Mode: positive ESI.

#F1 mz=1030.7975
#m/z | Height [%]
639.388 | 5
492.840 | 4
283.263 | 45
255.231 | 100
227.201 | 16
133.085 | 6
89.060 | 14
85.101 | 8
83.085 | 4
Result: By mass alone: 133.085 C6H13O3+, 89.060 C4H9O2+, 85.101 C6H13+. tR 9.2 min.

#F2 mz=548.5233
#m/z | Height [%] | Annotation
363.310 | 48 | C20H43O5+
195.122 | 28 | C8H19O5+
185.117 | 9 | C10H17O3+
177.111 | 7 | 
151.096 | 6 | C6H15O4+
133.086 | 27 | 
113.132 | 4 | 
107.070 | 4 | C4H11O3+
89.060 | 100 | 
85.101 | 20 | C6H13+
Result: Tentative composition C32H70NO5+. Confidence 0.56. tR 8.2 min.
Structure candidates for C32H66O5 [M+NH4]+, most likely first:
CCCCCCCCCCCCCCCCCCCCCCCCOCCOCCOCCOCCO (in silico): 0.15
something else: 0.85

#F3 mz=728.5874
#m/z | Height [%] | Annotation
177.112 | 11 | 
172.141 | 18 | 
171.138 | 43 | C10H19O2+
133.086 | 37 | 
117.091 | 8 | C6H13O2+
97.101 | 6 | C7H13+
89.060 | 100 | 
87.044 | 9 | C4H7O2+
85.101 | 18 | C6H13+
83.086 | 7 | C6H11+
Result: Tentatively CCCCCCCCCCCCCCCCCCOCCOCCOCCOCCOCCOCCOCCOCCOCCOCCO or a related isomer (C38H78O11, [M+NH4]+). Class: Organooxygen compounds. Confidence 0.56. tR 8.4 min.
Structure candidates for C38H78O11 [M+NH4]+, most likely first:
CCCCCCCCCCCCCCCCCCOCCOCCOCCOCCOCCOCCOCCOCCOCCOCCO: 0.56
something else: 0.44

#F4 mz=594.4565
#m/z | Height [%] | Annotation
391.232 | 10 | 
303.180 | 6 | C15H27O6+
259.154 | 10 | C13H23O5+
215.127 | 100 | C11H19O4+
199.132 | 8 | C11H19O3+
197.117 | 5 | C11H17O3+
125.096 | 6 | C8H13O+
97.101 | 5 | C7H13+
89.060 | 6 | 
85.101 | 3 | 
Result: Likely formula C31H60O9 ([M+NH4]+, ion C31H64NO9+). Confidence 0.89. tR 7.4 min.

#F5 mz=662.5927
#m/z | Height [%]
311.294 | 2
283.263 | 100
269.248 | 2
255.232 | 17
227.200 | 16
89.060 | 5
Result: Tentative formulas, best first: C38H80NO7+, score 0.88. If C38H80NO7+: peaks explained: 283.263 C18H35O2+, 255.232 C16H31O2+, 227.200 C14H27O2+. tR 9.2 min.

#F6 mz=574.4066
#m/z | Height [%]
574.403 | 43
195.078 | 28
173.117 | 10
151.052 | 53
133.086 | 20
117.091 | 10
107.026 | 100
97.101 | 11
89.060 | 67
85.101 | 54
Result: By mass alone: 173.117 C9H17O3+, 133.086 C6H13O3+, 117.091 C6H13O2+, 97.101 C7H13+, 89.060 C4H9O2+, 85.101 C6H13+. Possible markers: 133.086 (polyethylene glycol unit), 89.060 (polyethylene glycol unit). tR 7.5 min.

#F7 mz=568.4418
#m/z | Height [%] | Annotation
479.394 | 8 | C26H55O7+ loss of C3H7NO2
283.173 | 6 | 
177.112 | 9 | C8H17O4+
133.086 | 32 | C6H13O3+
117.091 | 6 | C6H13O2+
117.054 | 100 | C5H9O3+
101.060 | 41 | C5H9O2+
89.060 | 78 | C4H9O2+
87.044 | 38 | C4H7O2+
85.101 | 30 | C6H13+
Result: Tentatively CCCCCCCCCCCCCCCOCCOCCOCCOCCOCCOCCOCC(=O)O or a related isomer (C29H58O9, [M+NH4]+). Class: Carboxylic acids and derivatives. This scan alone may not settle the call. Confidence 0.58. tR 7.4 min.
Structure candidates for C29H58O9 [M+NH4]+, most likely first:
CCCCCCCCCCCCCCCOCCOCCOCCOCCOCCOCCOCC(=O)O: 0.58
something else: 0.42

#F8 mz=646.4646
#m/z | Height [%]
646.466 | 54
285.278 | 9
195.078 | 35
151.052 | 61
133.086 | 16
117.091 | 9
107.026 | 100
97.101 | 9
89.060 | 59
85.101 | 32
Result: By mass alone: 133.086 C6H13O3+, 117.091 C6H13O2+, 97.101 C7H13+, 89.060 C4H9O2+, 85.101 C6H13+. Possible markers: 133.086 (polyethylene glycol unit), 89.060 (polyethylene glycol unit). tR 7.9 min.

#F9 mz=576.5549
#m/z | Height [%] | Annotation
467.821 | 6 | 
391.340 | 27 | C22H47O5+
363.309 | 36 | C20H43O5+
283.942 | 6 | 
195.123 | 35 | C8H19O5+
177.112 | 13 | 
167.922 | 7 | 
133.086 | 41 | 
89.060 | 100 | 
85.101 | 24 | C6H13+
Result: Likely formula C34H70O5 ([M+NH4]+, ion C34H74NO5+). Confidence 0.79. tR 9.4 min.
Structure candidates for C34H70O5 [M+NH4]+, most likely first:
CCCCCCCCCCCCCCCCCCCCCCCCCCOCCOCCOCCOCCO (in silico): 0.17
CCCCCCCCCCCCCOCCOCCOCCOCCOCCCCCCCCCCCCC: 0.07
something else: 0.76

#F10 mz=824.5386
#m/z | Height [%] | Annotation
744.580 | 24 | 
727.556 | 11 | C38H79O12+ loss of H3NO3S
177.112 | 14 | C8H17O4+
133.086 | 45 | C6H13O3+
117.091 | 7 | C6H13O2+
97.101 | 8 | C7H13+
89.060 | 100 | C4H9O2+
87.044 | 9 | C4H7O2+
85.101 | 19 | C6H13+
83.085 | 6 | C6H11+
Result: Likely formula C38H78O15S ([M+NH4]+, ion C38H82NO15S+). Confidence 0.75. tR 7.9 min.
Structure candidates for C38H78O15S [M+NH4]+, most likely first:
CCCCCCCCCCCCCCCCOCCOCCOCCOCCOCCOCCOCCOCCOCCOCCOCCOS(=O)(=O)O (in silico): 0.16
something else: 0.84

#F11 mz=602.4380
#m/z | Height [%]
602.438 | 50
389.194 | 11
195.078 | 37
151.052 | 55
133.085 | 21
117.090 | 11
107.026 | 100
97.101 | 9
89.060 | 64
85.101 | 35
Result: By mass alone: 133.085 C6H13O3+, 117.090 C6H13O2+, 97.101 C7H13+, 89.060 C4H9O2+, 85.101 C6H13+. Possible markers: 133.085 (polyethylene glycol unit), 89.060 (polyethylene glycol unit). tR 8.0 min.

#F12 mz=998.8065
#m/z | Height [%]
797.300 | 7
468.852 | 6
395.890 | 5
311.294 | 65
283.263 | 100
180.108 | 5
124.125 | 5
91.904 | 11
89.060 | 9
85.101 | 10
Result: By mass alone: 89.060 C4H9O2+, 85.101 C6H13+. tR 9.4 min.

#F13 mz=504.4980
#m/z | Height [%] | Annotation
441.777 | 6 | 
319.284 | 34 | C18H39O4+
303.810 | 5 | 
151.096 | 58 | C6H15O4+
133.086 | 16 | 
107.071 | 6 | C4H11O3+
93.884 | 5 | 
89.060 | 100 | 
85.101 | 13 | C6H13+
84.030 | 5 | 
Result: Likely formula C30H62O4 ([M+NH4]+, ion C30H66NO4+). Class: Organooxygen compounds. Confidence 0.82. tR 8.5 min.
Structure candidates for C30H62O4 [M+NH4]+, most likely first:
2-[2-(2-tetracosoxyethoxy)ethoxy]ethanol, CCCCCCCCCCCCCCCCCCCCCCCCOCCOCCOCCO: 0.45
1-[2-[2-(2-dodecoxyethoxy)ethoxy]ethoxy]dodecane, CCCCCCCCCCCCOCCOCCOCCOCCCCCCCCCCCC: 0.17
something else: 0.38

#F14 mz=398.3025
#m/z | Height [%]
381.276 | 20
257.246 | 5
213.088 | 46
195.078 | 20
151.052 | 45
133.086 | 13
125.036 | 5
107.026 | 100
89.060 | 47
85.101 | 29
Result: Precursor loses NH3 to 381.276. By mass alone: 133.086 C6H13O3+, 89.060 C4H9O2+, 85.101 C6H13+. Possible markers: 89.060 (polyethylene glycol unit). Tentative formulas, best first: C19H45NO5P+, score 0.30. tR 7.7 min.

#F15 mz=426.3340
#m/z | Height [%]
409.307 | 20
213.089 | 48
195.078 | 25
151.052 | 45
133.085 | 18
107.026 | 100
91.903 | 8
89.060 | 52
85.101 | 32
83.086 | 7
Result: Precursor loses NH3 to 409.307. By mass alone: 133.085 C6H13O3+, 89.060 C4H9O2+, 85.101 C6H13+, 83.086 C6H11+. Possible markers: 133.085 (polyethylene glycol unit), 89.060 (polyethylene glycol unit). tR 8.2 min.

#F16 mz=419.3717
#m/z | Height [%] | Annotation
419.372 | 4 | C24H51O5+ (precursor)
195.122 | 12 | C8H19O5+
177.112 | 4 | 
151.096 | 5 | C6H15O4+
133.086 | 29 | 
107.070 | 5 | C4H11O3+
97.101 | 4 | 
89.060 | 100 | 
85.101 | 20 | C6H13+
83.086 | 3 | 
Result: Likely 2-[2-[2-(2-hexadecoxyethoxy)ethoxy]ethoxy]ethanol, CCCCCCCCCCCCCCCCOCCOCCOCCOCCO or a close isomer (C24H50O5, [M+H]+). Class: Organooxygen compounds. Confidence 0.76. tR 7.4 min.
Structure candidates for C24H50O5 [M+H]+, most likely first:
2-[2-[2-(2-hexadecoxyethoxy)ethoxy]ethoxy]ethanol, CCCCCCCCCCCCCCCCOCCOCCOCCOCCO: 0.76
something else: 0.24

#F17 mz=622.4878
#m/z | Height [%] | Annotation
391.232 | 12 | 
303.180 | 7 | C15H27O6+
259.154 | 11 | C13H23O5+
215.128 | 100 | C11H19O4+
199.133 | 7 | C11H19O3+
197.117 | 5 | C11H17O3+
125.096 | 6 | C8H13O+
97.101 | 6 | C7H13+
89.060 | 7 | 
85.101 | 4 | 
Result: Tentative composition C33H68NO9+. Another ion of the same compound would help confirm this. Confidence 0.68. tR 7.9 min.

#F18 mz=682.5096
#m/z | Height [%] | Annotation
479.285 | 4 | 
303.179 | 6 | C15H27O6+
259.153 | 12 | C13H23O5+
215.128 | 100 | C11H19O4+
199.132 | 7 | C11H19O3+
197.117 | 6 | C11H17O3+
125.096 | 7 | C8H13O+
97.101 | 7 | C7H13+
89.060 | 11 | C4H9O2+
85.101 | 6 | C6H13+
Result: Likely formula C35H68O11 ([M+NH4]+, ion C35H72NO11+). Confidence 0.89. tR 7.3 min.

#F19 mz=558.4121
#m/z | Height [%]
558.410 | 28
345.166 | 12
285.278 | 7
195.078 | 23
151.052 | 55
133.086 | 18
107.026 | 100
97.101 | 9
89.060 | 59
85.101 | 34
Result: By mass alone: 133.086 C6H13O3+, 97.101 C7H13+, 89.060 C4H9O2+, 85.101 C6H13+. Possible markers: 133.086 (polyethylene glycol unit), 89.060 (polyethylene glycol unit). Tentative formulas, best first: C27H61NO8P+, score 0.21. tR 8.0 min.

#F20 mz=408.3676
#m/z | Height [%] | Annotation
408.368 | 6 | C22H50NO5+ (precursor)
391.342 | 15 | C22H47O5+ loss of NH3
257.247 | 8 | 
223.153 | 29 | C10H23O5+
161.117 | 10 | C8H17O3+
133.086 | 18 | 
117.091 | 100 | C6H13O2+
97.101 | 5 | C7H13+
89.060 | 90 | 
85.101 | 33 | C6H13+
Result: Tentatively 2-[2-[2-(2-tetradecoxyethoxy)ethoxy]ethoxy]ethanol, CCCCCCCCCCCCCCOCCOCCOCCOCCO or a related isomer (C22H46O5, [M+NH4]+). Class: Organooxygen compounds. Confidence 0.50. tR 7.6 min.
Structure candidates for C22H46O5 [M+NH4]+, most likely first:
CCCCCCCCCCOCC(C)OCC(C)OCC(C)OCC(C)O: 0.25
2-[2-[2-(2-tetradecoxyethoxy)ethoxy]ethoxy]ethanol, CCCCCCCCCCCCCCOCCOCCOCCOCCO: 0.14
1-[2-[2-[2-(2-butoxyethoxy)ethoxy]ethoxy]ethoxy]decane, CCCCCCCCCCOCCOCCOCCOCCOCCCC: 0.10
something else: 0.51

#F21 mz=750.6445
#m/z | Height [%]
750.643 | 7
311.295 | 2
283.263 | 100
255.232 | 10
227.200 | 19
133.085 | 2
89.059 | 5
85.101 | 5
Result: Tentative formulas, best first: C42H88NO9+, score 0.75. If right, neutral C42H87NO9, [M+H]+. If C42H88NO9+: assigned ions: 283.263 C18H35O2+, 255.232 C16H31O2+, 227.200 C14H27O2+, 85.101 C6H13+. tR 9.0 min.

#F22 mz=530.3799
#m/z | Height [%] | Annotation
345.167 | 18 | C14H30ClO7+
301.274 | 7 | 
257.247 | 12 | C16H33O2+
195.078 | 34 | C8H16ClO3+
177.112 | 9 | 
151.052 | 59 | C6H12ClO2+
133.086 | 22 | 
107.026 | 100 | C4H8ClO+
89.060 | 65 | 
85.101 | 33 | C6H13+
Result: Tentatively CCCCCCCCCCCCOCCOCCOCCOCCOCCOCCOCCCl or a related isomer (C26H53ClO7, [M+NH4]+). Confidence 0.66. tR 7.5 min.
Structure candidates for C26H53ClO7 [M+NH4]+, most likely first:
CCCCCCCCCCCCOCCOCCOCCOCCOCCOCCOCCCl: 0.66
something else: 0.34

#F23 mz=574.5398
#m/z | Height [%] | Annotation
423.741 | 3 | 
283.263 | 100 | C18H35O2+
283.231 | 6 | 
255.230 | 16 | 
227.201 | 16 | C14H27O2+
192.772 | 3 | 
175.971 | 3 | 
154.179 | 4 | 
109.117 | 3 | 
Result: Likely formula C34H68O5 ([M+NH4]+, ion C34H72NO5+). Confidence 0.77. tR 9.6 min.

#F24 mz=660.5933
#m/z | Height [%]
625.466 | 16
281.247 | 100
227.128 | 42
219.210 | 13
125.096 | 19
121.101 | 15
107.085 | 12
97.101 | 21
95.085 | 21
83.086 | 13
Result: By mass alone: 125.096 C8H13O+, 121.101 C9H13+, 107.085 C8H11+, 97.101 C7H13+, 95.085 C7H11+, 83.086 C6H11+. Tentative formulas, best first: C42H78NO4+, score 0.42. tR 8.4 min.

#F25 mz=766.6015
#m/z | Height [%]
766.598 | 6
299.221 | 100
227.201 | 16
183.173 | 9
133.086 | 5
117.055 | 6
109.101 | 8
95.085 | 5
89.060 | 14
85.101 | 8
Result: By mass alone: 133.086 C6H13O3+, 117.055 C5H9O3+, 109.101 C8H13+, 95.085 C7H11+, 89.060 C4H9O2+, 85.101 C6H13+. tR 9.1 min.

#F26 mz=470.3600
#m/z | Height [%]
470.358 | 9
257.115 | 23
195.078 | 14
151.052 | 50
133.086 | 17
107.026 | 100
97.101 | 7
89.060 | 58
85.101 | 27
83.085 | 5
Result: By mass alone: 133.086 C6H13O3+, 97.101 C7H13+, 89.060 C4H9O2+, 85.101 C6H13+, 83.085 C6H11+. Possible markers: 133.086 (polyethylene glycol unit), 89.060 (polyethylene glycol unit). Tentative formulas, best first: C23H53NO6P+, score 0.23. tR 8.1 min.

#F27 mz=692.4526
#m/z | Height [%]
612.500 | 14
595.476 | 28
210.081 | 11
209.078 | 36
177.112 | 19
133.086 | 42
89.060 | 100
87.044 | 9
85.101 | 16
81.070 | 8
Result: By mass alone: 133.086 C6H13O3+, 89.060 C4H9O2+, 87.044 C4H7O2+, 85.101 C6H13+, 81.070 C6H9+. Possible markers: 133.086 (polyethylene glycol unit), 89.060 (polyethylene glycol unit). tR 8.1 min.

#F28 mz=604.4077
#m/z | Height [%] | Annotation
524.451 | 9 | 
507.424 | 62 | C28H59O7+ loss of H3NO3S
313.309 | 8 | C20H41O2+
283.175 | 15 | C12H27O7+
177.112 | 15 | C8H17O4+
133.086 | 50 | C6H13O3+
97.101 | 6 | C7H13+
89.060 | 100 | C4H9O2+
85.101 | 18 | C6H13+
83.085 | 4 | C6H11+
Result: Tentatively CCCCCCCCCCCCCCCCOCCOCCOCCOCCOCCOCCOS(=O)(=O)O or a related isomer (C28H58O10S, [M+NH4]+). Class: Organic sulfuric acids and derivatives. Confidence 0.70. tR 7.6 min.
Structure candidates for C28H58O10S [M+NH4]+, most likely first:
CCCCCCCCCCCCCCCCOCCOCCOCCOCCOCCOCCOS(=O)(=O)O: 0.70
something else: 0.30

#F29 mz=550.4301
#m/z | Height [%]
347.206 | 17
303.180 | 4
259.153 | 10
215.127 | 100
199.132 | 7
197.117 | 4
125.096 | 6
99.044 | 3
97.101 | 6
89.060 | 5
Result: Tentative formulas, best first: C29H60NO8+, score 0.86. If right, neutral C29H56O8, [M+NH4]+. If C29H60NO8+: assigned ions: 259.153 C13H23O5+, 215.127 C11H19O4+, 199.132 C11H19O3+, 197.117 C11H17O3+, 125.096 C8H13O+, 97.101 C7H13+. tR 7.4 min.

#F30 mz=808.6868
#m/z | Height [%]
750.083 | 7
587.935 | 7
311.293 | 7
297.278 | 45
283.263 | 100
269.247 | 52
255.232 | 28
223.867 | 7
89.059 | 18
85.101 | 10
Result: By mass alone: 89.059 C4H9O2+, 85.101 C6H13+. Possible markers: 89.059 (polyethylene glycol unit). tR 9.3 min.

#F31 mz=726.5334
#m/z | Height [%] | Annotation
303.180 | 5 | C15H27O6+
259.154 | 11 | C13H23O5+
215.128 | 100 | C11H19O4+
199.133 | 5 | C11H19O3+
197.117 | 7 | C11H17O3+
125.096 | 7 | C8H13O+
99.044 | 4 | 
97.101 | 7 | C7H13+
89.060 | 14 | C4H9O2+
85.101 | 5 | C6H13+
Result: Tentative composition C37H76NO12+. Another ion of the same compound would help confirm this. Confidence 0.54. tR 7.3 min.

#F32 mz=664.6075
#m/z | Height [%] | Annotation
664.604 | 30 | C38H82NO7+ (precursor)
479.390 | 14 | 
451.362 | 9 | C24H51O7+
354.177 | 7 | 
283.175 | 13 | C12H27O7+
177.112 | 15 | 
133.086 | 40 | 
117.091 | 7 | C6H13O2+
89.060 | 100 | 
85.101 | 43 | C6H13+
Result: Tentative composition C38H82NO7+. Confidence 0.63. tR 9.0 min.
Structure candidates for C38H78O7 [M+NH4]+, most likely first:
CCCCCCCCCCCCCOCCOCCOCCOCCOCCOCCOCCCCCCCCCCCCC: 0.13
CCCCCCCCCCCCCCCCCCCCCCCCCCOCCOCCOCCOCCOCCOCCO (in silico): 0.06
something else: 0.81

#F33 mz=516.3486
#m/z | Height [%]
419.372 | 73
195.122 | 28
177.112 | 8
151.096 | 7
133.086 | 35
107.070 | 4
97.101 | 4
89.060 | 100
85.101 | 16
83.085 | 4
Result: By mass alone: 151.096 C6H15O4+, 133.086 C6H13O3+, 89.060 C4H9O2+, 85.101 C6H13+. Possible markers: 133.086 (polyethylene glycol unit), 89.060 (polyethylene glycol unit). tR 7.5 min.

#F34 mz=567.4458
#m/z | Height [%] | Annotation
177.112 | 7 | C8H17O4+
133.086 | 32 | C6H13O3+
117.091 | 4 | 
97.101 | 4 | C7H13+
89.060 | 100 | C4H9O2+
87.044 | 6 | C4H7O2+
85.101 | 19 | C6H13+
83.085 | 4 | 
Result: Likely formula C30H62O9 ([M+H]+, ion C30H63O9+). Class: Organooxygen compounds. Confidence 0.97. tR 7.2 min.
Structure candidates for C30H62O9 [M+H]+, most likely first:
CCCCCCCCCCCCCCOCCOCCOCCOCCOCCOCCOCCOCCO: 0.24
CCCCCCCCCCCCOCCOCCOCCOCCOCCOCCOCCOCCOCC: 0.17
CCCCCCCCCCCCOCC(C)OCC(C)OCCOCCOCCOCCOCCOCCO: 0.06
something else: 0.53

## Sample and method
Species named by the depositors: Homo sapiens
Acquired on: Q Exactive
Preparation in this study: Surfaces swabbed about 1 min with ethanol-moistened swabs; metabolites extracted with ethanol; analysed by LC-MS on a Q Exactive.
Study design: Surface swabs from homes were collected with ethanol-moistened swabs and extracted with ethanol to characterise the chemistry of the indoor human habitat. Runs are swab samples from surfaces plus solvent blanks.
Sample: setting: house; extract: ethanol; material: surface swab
Data set: Homechem LCMS data
Accession: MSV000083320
